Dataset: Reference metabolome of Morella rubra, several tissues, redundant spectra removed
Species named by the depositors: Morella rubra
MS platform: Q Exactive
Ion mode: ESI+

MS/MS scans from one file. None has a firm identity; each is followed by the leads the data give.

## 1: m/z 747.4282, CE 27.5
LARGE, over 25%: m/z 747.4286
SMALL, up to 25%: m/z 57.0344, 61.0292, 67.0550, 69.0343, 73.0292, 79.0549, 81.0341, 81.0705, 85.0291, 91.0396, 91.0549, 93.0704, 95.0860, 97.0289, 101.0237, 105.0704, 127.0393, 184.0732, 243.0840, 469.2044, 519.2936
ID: Low-mass fragments fit 127.0393 C6H7O3+, 105.0704 C8H9+, 101.0237 C4H5O3+, 97.0289 C5H5O2+, 95.0860 C7H11+.

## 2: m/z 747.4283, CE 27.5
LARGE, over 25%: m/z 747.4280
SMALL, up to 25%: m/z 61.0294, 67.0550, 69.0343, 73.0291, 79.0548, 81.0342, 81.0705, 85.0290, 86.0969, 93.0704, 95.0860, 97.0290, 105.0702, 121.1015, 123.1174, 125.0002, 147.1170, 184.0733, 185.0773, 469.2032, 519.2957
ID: Low-mass fragments fit 147.1170 C11H15+, 121.1015 C9H13+, 105.0702 C8H9+, 95.0860 C7H11+, 93.0704 C7H9+, 86.0969 C5H12N+.

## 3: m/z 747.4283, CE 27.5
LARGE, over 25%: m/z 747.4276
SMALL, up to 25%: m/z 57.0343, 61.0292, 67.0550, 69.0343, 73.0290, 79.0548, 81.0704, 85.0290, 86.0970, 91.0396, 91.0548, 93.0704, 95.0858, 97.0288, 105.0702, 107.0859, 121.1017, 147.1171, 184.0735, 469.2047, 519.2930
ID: Low-mass fragments fit 147.1171 C11H15+, 121.1017 C9H13+, 107.0859 C8H11+, 105.0702 C8H9+, 97.0288 C5H5O2+, 95.0858 C7H11+.

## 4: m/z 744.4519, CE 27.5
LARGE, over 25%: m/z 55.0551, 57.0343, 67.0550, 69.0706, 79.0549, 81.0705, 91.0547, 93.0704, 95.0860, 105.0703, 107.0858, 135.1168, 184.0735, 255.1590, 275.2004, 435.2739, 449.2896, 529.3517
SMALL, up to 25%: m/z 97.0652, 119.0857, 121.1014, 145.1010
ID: Ion formula probably C38H66NO13+. (p = 0.56).
Peak assignments: 449.2896 C26H41O6+ | 435.2739 C25H39O6+ | 275.2004 C18H27O2+ | 255.1590 C14H23O4+ | 184.0735 C9H12O4+• | 145.1010 C11H13+ | 135.1168 C10H15+ | 121.1014 C9H13+ | 119.0857 C9H11+ | 107.0858 C8H11+ | 105.0703 C8H9+ | 97.0652 C6H9O+ | 95.0860 C7H11+ | 93.0704 C7H9+ | 91.0547 C7H7+ | 81.0705 C6H9+ | 79.0549 C6H7+ | 69.0706 C5H9+ | 67.0550 C5H7+ | 57.0343 C3H5O+ | 55.0551 C4H7+

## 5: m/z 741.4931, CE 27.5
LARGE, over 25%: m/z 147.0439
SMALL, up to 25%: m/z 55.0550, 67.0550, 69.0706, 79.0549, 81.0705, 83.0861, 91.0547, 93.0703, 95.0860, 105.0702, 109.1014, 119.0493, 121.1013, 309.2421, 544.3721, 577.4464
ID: Ion formula probably C44H69O9+. (p = 0.53).
Peak assignments: 309.2421 C19H33O3+ | 147.0439 C9H7O2+ | 121.1013 C9H13+ | 119.0493 C8H7O+ | 109.1014 C8H13+ | 105.0702 C8H9+ | 95.0860 C7H11+ | 93.0703 C7H9+ | 91.0547 C7H7+ | 81.0705 C6H9+ | 79.0549 C6H7+ | 69.0706 C5H9+ | 67.0550 C5H7+ | 55.0550 C4H7+

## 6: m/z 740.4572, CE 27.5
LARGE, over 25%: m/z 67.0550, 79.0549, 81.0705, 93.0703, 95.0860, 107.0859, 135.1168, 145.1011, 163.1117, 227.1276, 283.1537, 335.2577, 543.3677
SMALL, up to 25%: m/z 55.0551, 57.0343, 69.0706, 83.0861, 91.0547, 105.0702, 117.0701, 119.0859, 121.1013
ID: Ion formula probably C39H66NO12+. (p = 0.64).
Peak assignments: 543.3677 C33H51O6+ | 335.2577 C21H35O3+ | 283.1537 C15H23O5+ | 227.1276 C12H19O4+ | 163.1117 C11H15O+ | 145.1011 C11H13+ | 135.1168 C10H15+ | 121.1013 C9H13+ | 119.0859 C9H11+ | 117.0701 C9H9+ | 107.0859 C8H11+ | 105.0702 C8H9+ | 95.0860 C7H11+ | 93.0703 C7H9+ | 91.0547 C7H7+ | 83.0861 C6H11+ | 81.0705 C6H9+ | 79.0549 C6H7+ | 69.0706 C5H9+ | 67.0550 C5H7+ | 57.0343 C3H5O+ | 55.0551 C4H7+

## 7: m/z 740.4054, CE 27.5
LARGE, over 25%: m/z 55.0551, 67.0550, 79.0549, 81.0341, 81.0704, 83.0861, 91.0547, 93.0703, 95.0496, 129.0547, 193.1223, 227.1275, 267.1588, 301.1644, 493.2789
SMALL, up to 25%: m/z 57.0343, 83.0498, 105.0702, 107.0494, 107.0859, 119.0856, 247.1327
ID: Low-mass fragments fit 129.0547 C6H9O3+, 119.0856 C9H11+, 107.0859 C8H11+, 107.0494 C7H7O+, 105.0702 C8H9+, 95.0496 C6H7O+, 93.0703 C7H9+, 91.0547 C7H7+.

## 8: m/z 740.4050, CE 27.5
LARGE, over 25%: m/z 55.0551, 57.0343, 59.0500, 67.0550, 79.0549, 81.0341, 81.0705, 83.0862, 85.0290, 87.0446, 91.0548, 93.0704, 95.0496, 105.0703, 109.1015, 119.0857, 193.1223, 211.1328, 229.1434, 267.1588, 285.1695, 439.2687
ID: Low-mass fragments fit 119.0857 C9H11+, 109.1015 C8H13+, 105.0703 C8H9+, 95.0496 C6H7O+, 93.0704 C7H9+, 91.0548 C7H7+.

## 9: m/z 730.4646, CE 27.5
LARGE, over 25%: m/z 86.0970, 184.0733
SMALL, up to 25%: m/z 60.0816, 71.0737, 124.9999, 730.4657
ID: Probably PC 30:4;O2, C38H69NO10P, as [M]+. (p = 0.86).
Peak assignments: 730.4657 C38H69NO10P+ precursor | 184.0733 C5H15NO4P+ | 124.9999 C2H6O4P+ | 86.0970 C5H12N+ | 60.0816 C3H10N+

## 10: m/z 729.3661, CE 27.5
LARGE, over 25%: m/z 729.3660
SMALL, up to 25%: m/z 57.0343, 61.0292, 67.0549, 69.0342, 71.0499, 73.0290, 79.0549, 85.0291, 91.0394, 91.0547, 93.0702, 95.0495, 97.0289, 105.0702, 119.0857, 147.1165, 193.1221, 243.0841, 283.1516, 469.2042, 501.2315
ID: Ion formula probably C34H58NaO15+. (p = 0.77).
Peak assignments: 729.3660 C34H58NaO15+ precursor | 501.2315 C22H38NaO11+ | 469.2042 C21H34NaO10+ | 283.1516 C13H24NaO5+ | 243.0841 C9H16NaO6+ | 193.1221 C12H17O2+ | 147.1165 C11H15+ | 119.0857 C9H11+ | 105.0702 C8H9+ | 97.0289 C5H5O2+ | 95.0495 C6H7O+ | 93.0702 C7H9+ | 91.0547 C7H7+ | 91.0394 C3H7O3+ | 85.0291 C4H5O2+ | 79.0549 C6H7+ | 73.0290 C3H5O2+ | 71.0499 C4H7O+ | 69.0342 C4H5O+ | 67.0549 C5H7+ | 61.0292 C2H5O2+ | 57.0343 C3H5O+

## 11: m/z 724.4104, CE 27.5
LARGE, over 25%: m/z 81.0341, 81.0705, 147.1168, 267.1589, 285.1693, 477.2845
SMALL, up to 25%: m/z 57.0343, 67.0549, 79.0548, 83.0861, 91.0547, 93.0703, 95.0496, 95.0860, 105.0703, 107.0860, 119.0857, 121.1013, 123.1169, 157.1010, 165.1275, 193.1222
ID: Low-mass fragments fit 165.1275 C11H17O+, 157.1010 C12H13+, 147.1168 C11H15+, 123.1169 C9H15+, 121.1013 C9H13+, 119.0857 C9H11+, 107.0860 C8H11+, 105.0703 C8H9+, 95.0860 C7H11+, 95.0496 C6H7O+, 93.0703 C7H9+, 91.0547 C7H7+.

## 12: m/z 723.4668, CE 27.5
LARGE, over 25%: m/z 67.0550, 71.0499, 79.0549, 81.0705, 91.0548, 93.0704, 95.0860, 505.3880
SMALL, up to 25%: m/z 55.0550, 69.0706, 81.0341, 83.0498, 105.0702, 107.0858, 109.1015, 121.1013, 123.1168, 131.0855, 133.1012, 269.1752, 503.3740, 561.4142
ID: Ion formula probably C40H67O11+. (p = 0.56).
Peak assignments: 561.4142 C34H57O6+ | 505.3880 C31H53O5+ | 503.3740 C31H51O5+ | 269.1752 C15H25O4+ | 133.1012 C10H13+ | 131.0855 C10H11+ | 123.1168 C9H15+ | 121.1013 C9H13+ | 109.1015 C8H13+ | 107.0858 C8H11+ | 105.0702 C8H9+ | 95.0860 C7H11+ | 93.0704 C7H9+ | 91.0548 C7H7+ | 83.0498 C5H7O+ | 81.0705 C6H9+ | 81.0341 C5H5O+ | 79.0549 C6H7+ | 71.0499 C4H7O+ | 69.0706 C5H9+ | 67.0550 C5H7+ | 55.0550 C4H7+

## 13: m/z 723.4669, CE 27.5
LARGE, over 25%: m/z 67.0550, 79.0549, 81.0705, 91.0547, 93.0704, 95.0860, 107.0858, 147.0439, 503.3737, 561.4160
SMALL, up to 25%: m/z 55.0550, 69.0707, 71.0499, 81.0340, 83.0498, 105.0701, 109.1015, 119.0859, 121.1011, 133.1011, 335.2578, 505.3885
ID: Ion formula probably C40H67O11+. (p = 0.56).
Peak assignments: 561.4160 C34H57O6+ | 505.3885 C31H53O5+ | 503.3737 C31H51O5+ | 335.2578 C21H35O3+ | 147.0439 C9H7O2+ | 133.1011 C10H13+ | 121.1011 C9H13+ | 119.0859 C9H11+ | 109.1015 C8H13+ | 107.0858 C8H11+ | 105.0701 C8H9+ | 95.0860 C7H11+ | 93.0704 C7H9+ | 91.0547 C7H7+ | 83.0498 C5H7O+ | 81.0705 C6H9+ | 81.0340 C5H5O+ | 79.0549 C6H7+ | 71.0499 C4H7O+ | 69.0707 C5H9+ | 67.0550 C5H7+ | 55.0550 C4H7+

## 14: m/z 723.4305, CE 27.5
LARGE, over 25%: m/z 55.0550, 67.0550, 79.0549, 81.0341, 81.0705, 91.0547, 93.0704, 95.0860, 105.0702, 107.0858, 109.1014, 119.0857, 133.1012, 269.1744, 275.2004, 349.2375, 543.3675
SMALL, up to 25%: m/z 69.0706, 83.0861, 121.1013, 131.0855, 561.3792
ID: Losses from the precursor: C6H10O5 to 561.3792, C6H12O6 to 543.3675. Low-mass fragments fit 133.1012 C10H13+, 131.0855 C10H11+, 121.1013 C9H13+, 119.0857 C9H11+, 109.1014 C8H13+, 107.0858 C8H11+, 105.0702 C8H9+, 95.0860 C7H11+, 93.0704 C7H9+, 91.0547 C7H7+.

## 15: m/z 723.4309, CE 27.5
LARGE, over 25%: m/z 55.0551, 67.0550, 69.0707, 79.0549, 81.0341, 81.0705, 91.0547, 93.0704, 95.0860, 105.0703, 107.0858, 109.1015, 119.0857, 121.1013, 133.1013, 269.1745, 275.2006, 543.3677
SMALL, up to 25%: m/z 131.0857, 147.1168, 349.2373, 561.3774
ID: Losses from the precursor: C6H12O6 to 543.3677. Low-mass fragments fit 147.1168 C11H15+, 133.1013 C10H13+, 131.0857 C10H11+, 121.1013 C9H13+, 119.0857 C9H11+, 109.1015 C8H13+, 107.0858 C8H11+, 105.0703 C8H9+, 95.0860 C7H11+, 91.0547 C7H7+.

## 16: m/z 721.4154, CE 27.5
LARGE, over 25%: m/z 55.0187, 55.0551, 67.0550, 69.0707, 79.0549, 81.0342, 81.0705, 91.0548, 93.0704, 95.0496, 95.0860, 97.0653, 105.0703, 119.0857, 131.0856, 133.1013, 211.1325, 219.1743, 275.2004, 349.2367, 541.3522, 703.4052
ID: Ion C39H61O12+, likely [M+H]+ of C39H60O12; structure open. (p = 0.75).
Peak assignments: 703.4052 C39H59O11+ (loss of H2O) | 541.3522 C33H49O6+ | 349.2367 C21H33O4+ | 275.2004 C18H27O2+ | 219.1743 C15H23O+ | 211.1325 C12H19O3+ | 133.1013 C10H13+ | 131.0856 C10H11+ | 119.0857 C9H11+ | 105.0703 C8H9+ | 97.0653 C6H9O+ | 95.0860 C7H11+ | 95.0496 C6H7O+ | 93.0704 C7H9+ | 91.0548 C7H7+ | 81.0705 C6H9+ | 81.0342 C5H5O+ | 79.0549 C6H7+ | 69.0707 C5H9+ | 67.0550 C5H7+ | 55.0551 C4H7+ | 55.0187 C3H3O+

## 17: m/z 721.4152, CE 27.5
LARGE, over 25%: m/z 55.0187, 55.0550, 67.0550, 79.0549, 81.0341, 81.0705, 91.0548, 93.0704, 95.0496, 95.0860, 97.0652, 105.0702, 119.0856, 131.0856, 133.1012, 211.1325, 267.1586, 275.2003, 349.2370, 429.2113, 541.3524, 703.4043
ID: Ion C39H61O12+, likely [M+H]+ of C39H60O12; structure open. (p = 0.75).
Peak assignments: 703.4043 C39H59O11+ (loss of H2O) | 541.3524 C33H49O6+ | 429.2113 C21H33O9+ | 349.2370 C21H33O4+ | 275.2003 C18H27O2+ | 267.1586 C15H23O4+ | 211.1325 C12H19O3+ | 133.1012 C10H13+ | 131.0856 C10H11+ | 119.0856 C9H11+ | 105.0702 C8H9+ | 97.0652 C6H9O+ | 95.0860 C7H11+ | 95.0496 C6H7O+ | 93.0704 C7H9+ | 91.0548 C7H7+ | 81.0705 C6H9+ | 81.0341 C5H5O+ | 79.0549 C6H7+ | 67.0550 C5H7+ | 55.0550 C4H7+ | 55.0187 C3H3O+

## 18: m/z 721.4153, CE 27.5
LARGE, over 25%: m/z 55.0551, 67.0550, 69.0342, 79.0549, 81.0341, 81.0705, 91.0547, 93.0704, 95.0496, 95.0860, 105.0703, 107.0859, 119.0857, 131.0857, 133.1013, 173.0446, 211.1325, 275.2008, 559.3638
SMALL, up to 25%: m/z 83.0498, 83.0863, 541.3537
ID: Ion C39H61O12+, likely [M+H]+ of C39H60O12; structure open. (p = 0.75).
Peak assignments: 559.3638 C33H51O7+ | 541.3537 C33H49O6+ | 275.2008 C18H27O2+ | 211.1325 C12H19O3+ | 173.0446 C7H9O5+ | 133.1013 C10H13+ | 131.0857 C10H11+ | 119.0857 C9H11+ | 107.0859 C8H11+ | 105.0703 C8H9+ | 95.0860 C7H11+ | 95.0496 C6H7O+ | 93.0704 C7H9+ | 91.0547 C7H7+ | 83.0863 C6H11+ | 83.0498 C5H7O+ | 81.0705 C6H9+ | 81.0341 C5H5O+ | 79.0549 C6H7+ | 69.0342 C4H5O+ | 67.0550 C5H7+ | 55.0551 C4H7+

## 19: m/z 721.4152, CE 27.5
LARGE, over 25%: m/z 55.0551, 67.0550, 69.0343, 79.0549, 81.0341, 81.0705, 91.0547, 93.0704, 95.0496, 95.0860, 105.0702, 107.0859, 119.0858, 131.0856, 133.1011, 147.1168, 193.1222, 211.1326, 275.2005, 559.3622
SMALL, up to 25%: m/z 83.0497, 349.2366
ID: Ion C39H61O12+, likely [M+H]+ of C39H60O12; structure open. (p = 0.75).
Peak assignments: 559.3622 C33H51O7+ | 349.2366 C21H33O4+ | 275.2005 C18H27O2+ | 211.1326 C12H19O3+ | 193.1222 C12H17O2+ | 147.1168 C11H15+ | 133.1011 C10H13+ | 131.0856 C10H11+ | 119.0858 C9H11+ | 107.0859 C8H11+ | 105.0702 C8H9+ | 95.0860 C7H11+ | 95.0496 C6H7O+ | 93.0704 C7H9+ | 91.0547 C7H7+ | 83.0497 C5H7O+ | 81.0705 C6H9+ | 81.0341 C5H5O+ | 79.0549 C6H7+ | 69.0343 C4H5O+ | 67.0550 C5H7+ | 55.0551 C4H7+

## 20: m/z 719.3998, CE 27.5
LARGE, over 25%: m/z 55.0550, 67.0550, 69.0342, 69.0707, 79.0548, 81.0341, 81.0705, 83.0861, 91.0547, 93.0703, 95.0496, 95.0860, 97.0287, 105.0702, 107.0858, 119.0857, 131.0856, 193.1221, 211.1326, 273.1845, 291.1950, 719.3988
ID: Low-mass fragments fit 131.0856 C10H11+, 119.0857 C9H11+, 107.0858 C8H11+, 105.0702 C8H9+, 97.0287 C5H5O2+, 95.0860 C7H11+, 95.0496 C6H7O+, 93.0703 C7H9+, 91.0547 C7H7+.

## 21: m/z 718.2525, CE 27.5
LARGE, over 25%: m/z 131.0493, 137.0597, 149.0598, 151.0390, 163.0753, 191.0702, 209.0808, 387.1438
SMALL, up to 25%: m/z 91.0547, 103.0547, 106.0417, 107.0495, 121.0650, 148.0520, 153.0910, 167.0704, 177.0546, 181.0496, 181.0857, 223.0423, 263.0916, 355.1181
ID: Formula candidates: C29H45NNaO18+ (score 0.56, explains 100%). Top candidate: [M+Na]+ of C29H45NO18. Assuming C29H45NNaO18+: peaks explained: 387.1438 C21H23O7+, 355.1181 C20H19O6+, 263.0916 C14H15O5+, 223.0423 C5H12NaO8+, 209.0808 C11H13O4+, 191.0702 C11H11O3+, 181.0857 C10H13O3+, 181.0496 C9H9O4+, 177.0546 C10H9O3+, 167.0704 C9H11O3+, 163.0753 C10H11O2+, 153.0910 C9H13O2+, 151.0390 C8H7O3+, 149.0598 C9H9O2+, 137.0597 C8H9O2+, 131.0493 C9H7O+, 121.0650 C8H9O+, 107.0495 C7H7O+, 103.0547 C8H7+, 91.0547 C7H7+.

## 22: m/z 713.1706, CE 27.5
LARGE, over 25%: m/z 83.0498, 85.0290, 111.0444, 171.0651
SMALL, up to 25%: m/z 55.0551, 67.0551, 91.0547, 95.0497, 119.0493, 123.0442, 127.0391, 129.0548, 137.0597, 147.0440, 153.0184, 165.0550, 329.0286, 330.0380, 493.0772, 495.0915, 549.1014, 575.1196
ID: Ion formula probably C34H33O17+. (p = 0.57).
Peak assignments: 575.1196 C30H23O12+ | 495.0915 C25H19O11+ | 493.0772 C25H17O11+ | 329.0286 C16H9O8+ | 171.0651 C8H11O4+ | 165.0550 C9H9O3+ | 153.0184 C7H5O4+ | 147.0440 C9H7O2+ | 137.0597 C8H9O2+ | 129.0548 C6H9O3+ | 127.0391 C6H7O3+ | 123.0442 C7H7O2+ | 119.0493 C8H7O+ | 111.0444 C6H7O2+ | 95.0497 C6H7O+ | 91.0547 C7H7+ | 85.0290 C4H5O2+ | 83.0498 C5H7O+ | 67.0551 C5H7+ | 55.0551 C4H7+
